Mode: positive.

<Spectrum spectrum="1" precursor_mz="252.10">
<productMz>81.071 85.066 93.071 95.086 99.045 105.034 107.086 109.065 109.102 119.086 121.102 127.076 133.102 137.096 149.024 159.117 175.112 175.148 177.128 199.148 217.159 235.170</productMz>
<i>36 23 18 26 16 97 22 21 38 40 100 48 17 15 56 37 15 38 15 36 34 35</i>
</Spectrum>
Fragments with one fitting formula: 159.117 C12H15+, 137.096 C9H13O+, 133.102 C10H13+, 127.076 C7H11O2+, 121.102 C9H13+, 119.086 C9H11+, 109.102 C8H13+, 109.065 C7H9O+, 107.086 C8H11+, 99.045 C5H7O2+, 95.086 C7H11+. No formula scored well. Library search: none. RT = 38.5 min

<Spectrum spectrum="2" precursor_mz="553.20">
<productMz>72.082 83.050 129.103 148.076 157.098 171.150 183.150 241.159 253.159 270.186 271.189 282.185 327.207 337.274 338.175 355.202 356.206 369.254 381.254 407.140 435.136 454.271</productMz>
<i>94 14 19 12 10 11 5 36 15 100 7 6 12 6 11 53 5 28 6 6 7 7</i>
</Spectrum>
Fragments with one fitting formula: 171.150 C9H19N2O+, 157.098 C7H13N2O2+, 129.103 C6H13N2O+. No formula scored well. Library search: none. RT = 38.6 min

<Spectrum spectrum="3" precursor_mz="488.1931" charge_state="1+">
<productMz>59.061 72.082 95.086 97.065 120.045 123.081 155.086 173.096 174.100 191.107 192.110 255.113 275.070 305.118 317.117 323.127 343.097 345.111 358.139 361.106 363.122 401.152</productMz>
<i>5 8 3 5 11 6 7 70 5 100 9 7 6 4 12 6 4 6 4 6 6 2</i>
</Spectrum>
Fragments with one fitting formula: 155.086 C12H11+, 123.081 C8H11O+. No formula scored well. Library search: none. RT = 38.7 min

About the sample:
Source: Aspergillus terreus
MS platform: Q Exactive
Study design: Fungal artificial chromosome mass spectrometry (FAC-MS) study in which Aspergillus species extracts are used to detect metabolites from heterologously expressed biosynthetic gene clusters. Runs cover A. aculeatus, A. terreus and A. wentii, four each.
Project: FAC-MS A terreus
Keywords: FAC-MS
